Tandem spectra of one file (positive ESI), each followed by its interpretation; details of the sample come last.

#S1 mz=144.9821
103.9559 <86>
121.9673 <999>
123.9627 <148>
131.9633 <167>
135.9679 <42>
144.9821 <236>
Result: Reads as inorganic or metal-containing ion. Elutes at 8.8 min.

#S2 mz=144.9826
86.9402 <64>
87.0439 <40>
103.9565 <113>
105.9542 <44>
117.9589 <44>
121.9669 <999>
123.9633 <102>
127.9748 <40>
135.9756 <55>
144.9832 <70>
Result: Reads as inorganic or metal-containing ion. Elutes at 8.8 min.

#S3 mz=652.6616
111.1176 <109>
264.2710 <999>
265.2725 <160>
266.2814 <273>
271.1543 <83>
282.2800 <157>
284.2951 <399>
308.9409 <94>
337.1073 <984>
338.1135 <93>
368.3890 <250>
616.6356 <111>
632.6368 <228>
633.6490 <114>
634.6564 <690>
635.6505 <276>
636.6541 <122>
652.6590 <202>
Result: The ion is C42H86NO3+. Elutes at 8.8 min.

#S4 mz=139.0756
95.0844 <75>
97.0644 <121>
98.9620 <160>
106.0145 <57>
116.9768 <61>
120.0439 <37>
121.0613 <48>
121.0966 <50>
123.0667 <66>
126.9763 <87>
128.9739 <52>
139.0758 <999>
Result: Ion C8H11O2+, likely [M+H]+ of C8H10O2; structure open. Elutes at 8.8 min.

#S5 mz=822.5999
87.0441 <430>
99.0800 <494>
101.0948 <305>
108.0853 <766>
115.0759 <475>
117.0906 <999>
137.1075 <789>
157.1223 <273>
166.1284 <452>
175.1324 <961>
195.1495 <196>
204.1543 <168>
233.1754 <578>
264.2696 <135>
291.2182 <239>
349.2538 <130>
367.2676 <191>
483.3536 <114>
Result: Low-mass fragments fit 157.1223 C9H17O2+, 137.1075 C8H13N2+, 115.0759 C6H11O2+, 87.0441 C4H7O2+. Elutes at 8.9 min.

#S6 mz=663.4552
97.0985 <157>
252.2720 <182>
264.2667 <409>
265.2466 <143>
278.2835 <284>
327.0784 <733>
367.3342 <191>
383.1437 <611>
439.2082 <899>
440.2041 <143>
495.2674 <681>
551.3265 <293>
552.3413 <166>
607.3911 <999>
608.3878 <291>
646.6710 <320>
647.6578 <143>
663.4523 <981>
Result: [M+H]+ of C42H63O4P; a weak lead is Tris(2,4-di-tert-butylphenyl)phosphate, CC(C)(C)c1ccc(OP(=O)(Oc2ccc(C(C)(C)C)cc2C(C)(C)C)Oc2ccc(C(C)(C)C)cc2C(C)(C)C)c(C(C)(C)C)c1 or something close to it. Elutes at 9.0 min.

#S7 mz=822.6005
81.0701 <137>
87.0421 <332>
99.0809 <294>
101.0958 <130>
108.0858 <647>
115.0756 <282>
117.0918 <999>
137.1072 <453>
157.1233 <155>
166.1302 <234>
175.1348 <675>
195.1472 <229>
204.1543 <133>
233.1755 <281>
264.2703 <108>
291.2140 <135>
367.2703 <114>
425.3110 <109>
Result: Low-mass fragments fit 137.1072 C8H13N2+, 117.0918 C6H13O2+, 115.0756 C6H11O2+, 99.0809 C6H11O+, 81.0701 C6H9+. Elutes at 8.9 min.

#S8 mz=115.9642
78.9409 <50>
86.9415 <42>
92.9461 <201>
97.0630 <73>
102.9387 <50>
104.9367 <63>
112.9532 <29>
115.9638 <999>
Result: Reads as inorganic or metal-containing ion. Elutes at 8.7 min.

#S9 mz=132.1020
78.9997 <71>
86.0961 <999> [C5H12N+ loss of CH2O2]
87.1019 <73>
90.0519 <45>
97.9994 <44>
109.0149 <51>
115.9649 <95>
116.9698 <40>
120.9644 <49>
132.1012 <354> [C6H14NO2+ (precursor)]
Result: [M+H]+ of C6H13NO2; a weak lead is Leucine, CC(C)CC(N)C(=O)O or something close to it. Elutes at 8.8 min.
Structure candidates for C6H13NO2 [M+H]+, most likely first: Leucine, CC(C)CC(N)C(=O)O (51%); Isoleucine, CCC(C)C(N)C(=O)O (7%); not listed (42%)

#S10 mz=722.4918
251.0495 <147>
327.0745 <213>
383.1433 <239>
384.1404 <97>
395.3687 <59> [C29H47+]
439.2050 <545> [C26H32O4P+]
440.2131 <168> [C26H33O4P+•]
495.2666 <555> [C30H40O4P+]
496.2710 <215>
497.2772 <110>
551.3351 <74>
607.3904 <350> [C38H56O4P+ loss of C6H13NO]
608.3889 <203> [C37H55NO4P+ loss of C7H14O]
609.4068 <58> [C38H58O4P+ loss of C6H11NO]
663.4564 <999> [C42H64O4P+ loss of C2H5NO]
664.4554 <381>
665.4651 <65>
685.4322 <144>
Result: Ion formula probably C44H69NO5P+. Elutes at 9.1 min.

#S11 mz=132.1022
79.9958 <71>
86.0960 <999> [C5H12N+ loss of CH2O2]
92.9456 <55>
97.0124 <87>
98.9637 <78>
109.0190 <73>
115.9656 <217>
121.9672 <73>
124.9709 <69>
132.1035 <276> [C6H14NO2+ (precursor)]
Result: [M+H]+ of C6H13NO2; a weak lead is Leucine, CC(C)CC(N)C(=O)O or something close to it. Class: Carboxylic acids and derivatives. Elutes at 8.8 min.
Structure candidates for C6H13NO2 [M+H]+, most likely first: Leucine, CC(C)CC(N)C(=O)O (51%); Isoleucine, CCC(C)C(N)C(=O)O (7%); not listed (42%)

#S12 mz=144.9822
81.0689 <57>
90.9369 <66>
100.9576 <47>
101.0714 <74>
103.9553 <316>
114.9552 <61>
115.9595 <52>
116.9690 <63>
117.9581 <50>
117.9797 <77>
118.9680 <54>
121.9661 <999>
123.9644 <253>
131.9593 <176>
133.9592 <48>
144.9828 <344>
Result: Reads as inorganic or metal-containing ion. Elutes at 8.7 min.

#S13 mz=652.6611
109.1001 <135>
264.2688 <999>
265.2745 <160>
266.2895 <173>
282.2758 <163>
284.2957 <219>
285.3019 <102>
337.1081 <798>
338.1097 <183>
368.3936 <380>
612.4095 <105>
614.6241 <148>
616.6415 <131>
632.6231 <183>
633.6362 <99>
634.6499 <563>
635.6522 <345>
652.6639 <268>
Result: Likely the lipid Cer 42:0;O2 (C42H85NO3, [M+H]+). Elutes at 8.8 min.

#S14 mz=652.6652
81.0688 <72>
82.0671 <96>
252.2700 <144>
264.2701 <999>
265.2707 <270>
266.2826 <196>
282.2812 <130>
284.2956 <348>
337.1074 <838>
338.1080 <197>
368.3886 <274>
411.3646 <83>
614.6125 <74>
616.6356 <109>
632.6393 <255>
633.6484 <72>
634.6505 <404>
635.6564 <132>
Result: Tentatively the lipid Cer 42:0;O2 (C42H85NO3, [M+H]+). Elutes at 8.8 min.

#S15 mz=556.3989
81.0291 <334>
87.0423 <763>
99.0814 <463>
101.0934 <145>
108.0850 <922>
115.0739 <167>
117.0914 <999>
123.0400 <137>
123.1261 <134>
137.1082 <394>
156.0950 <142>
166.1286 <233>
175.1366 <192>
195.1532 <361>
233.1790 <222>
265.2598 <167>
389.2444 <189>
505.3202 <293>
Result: Low-mass fragments fit 137.1082 C8H13N2+, 117.0914 C6H13O2+. Elutes at 8.9 min.

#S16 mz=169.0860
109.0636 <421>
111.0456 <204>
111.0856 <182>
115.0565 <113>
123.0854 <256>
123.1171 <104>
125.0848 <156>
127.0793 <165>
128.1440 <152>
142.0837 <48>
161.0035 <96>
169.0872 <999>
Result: The ion is C9H13O3+. A better scan would help confirm this. Elutes at 9.0 min.

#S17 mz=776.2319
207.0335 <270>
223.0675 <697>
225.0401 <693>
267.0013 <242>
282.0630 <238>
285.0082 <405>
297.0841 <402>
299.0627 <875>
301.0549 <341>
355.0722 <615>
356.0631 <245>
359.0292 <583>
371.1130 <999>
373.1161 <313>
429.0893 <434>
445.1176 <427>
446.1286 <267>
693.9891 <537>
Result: Reads as siloxane background ion. A better scan would help confirm this. Elutes at 9.0 min.

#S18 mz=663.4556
121.1017 <131> [C9H13+]
147.1211 <100>
227.2102 <103>
251.0460 <192>
264.2699 <349>
265.2709 <159>
278.2840 <201>
327.0791 <585> [C18H16O4P+]
383.1403 <428> [C22H24O4P+]
384.1460 <357>
439.2033 <999> [C26H32O4P+]
440.2122 <305> [C26H33O4P+•]
495.2707 <490>
551.3299 <355> [C34H48O4P+ loss of C8H16]
607.3962 <631>
608.3989 <354> [C38H57O4P+•]
646.6477 <106>
661.4539 <201>
Result: Tentatively Tris(2,4-di-tert-butylphenyl)phosphate, CC(C)(C)c1ccc(OP(=O)(Oc2ccc(C(C)(C)C)cc2C(C)(C)C)Oc2ccc(C(C)(C)C)cc2C(C)(C)C)c(C(C)(C)C)c1 (C42H63O4P, [M+H]+). Elutes at 9.1 min.
Structure candidates for C42H63O4P [M+H]+, most likely first: Tris(2,4-di-tert-butylphenyl)phosphate, CC(C)(C)c1ccc(OP(=O)(Oc2ccc(C(C)(C)C)cc2C(C)(C)C)Oc2ccc(C(C)(C)C)cc2C(C)(C)C)c(C(C)(C)C)c1 (70%); not listed (30%)

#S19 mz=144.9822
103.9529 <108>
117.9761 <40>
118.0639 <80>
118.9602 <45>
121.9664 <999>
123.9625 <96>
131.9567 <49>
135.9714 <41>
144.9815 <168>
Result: Reads as inorganic or metal-containing ion. Elutes at 8.7 min.

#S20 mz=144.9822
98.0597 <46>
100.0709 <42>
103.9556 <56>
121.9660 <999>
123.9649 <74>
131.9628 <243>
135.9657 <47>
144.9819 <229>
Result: Reads as inorganic or metal-containing ion. Elutes at 8.8 min.

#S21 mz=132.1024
86.0965 <999> [C5H12N+ loss of CH2O2]
87.1006 <170>
88.0043 <56>
115.9642 <79>
116.9694 <41>
121.0238 <42>
132.1015 <365> [C6H14NO2+ (precursor)]
Result: [M+H]+ of C6H13NO2; a weak lead is Leucine, CC(C)CC(N)C(=O)O or something close to it. Elutes at 8.8 min.
Structure candidates for C6H13NO2 [M+H]+, most likely first: Leucine, CC(C)CC(N)C(=O)O (52%); Isoleucine, CCC(C)C(N)C(=O)O (7%); not listed (41%)

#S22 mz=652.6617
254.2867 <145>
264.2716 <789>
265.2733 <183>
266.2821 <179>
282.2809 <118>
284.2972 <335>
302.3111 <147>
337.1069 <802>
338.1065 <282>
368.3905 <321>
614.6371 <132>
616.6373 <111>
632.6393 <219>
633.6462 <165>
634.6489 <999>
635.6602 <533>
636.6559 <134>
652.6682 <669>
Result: Neutral losses: H2O to 634.6489. Elutes at 8.9 min.

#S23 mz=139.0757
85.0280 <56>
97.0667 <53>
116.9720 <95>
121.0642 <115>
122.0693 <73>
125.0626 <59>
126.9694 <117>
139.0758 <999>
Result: Ion C8H11O2+, likely [M+H]+ of C8H10O2; structure open. Elutes at 8.8 min.

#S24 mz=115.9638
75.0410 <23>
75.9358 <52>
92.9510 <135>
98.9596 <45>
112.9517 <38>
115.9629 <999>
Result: Reads as inorganic or metal-containing ion. Elutes at 8.7 min.

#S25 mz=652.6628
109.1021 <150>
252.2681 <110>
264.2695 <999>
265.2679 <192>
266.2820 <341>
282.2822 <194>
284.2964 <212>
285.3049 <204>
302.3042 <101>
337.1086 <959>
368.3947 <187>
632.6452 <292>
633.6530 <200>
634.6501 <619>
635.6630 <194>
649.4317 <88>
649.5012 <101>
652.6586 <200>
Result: Tentatively the lipid Cer 42:0;O2 (C42H85NO3, [M+H]+). Elutes at 8.8 min.

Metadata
Organism or sample type: Homo sapiens
Mass spectrometer: maXis
Recent antibiotic use: <6 months
Clinical group: rotavirus vaccine responder
Material: stool
Extract: ethanol extraction
Data set: CMI - UVA Fecal Metabolomics 10.11.2018
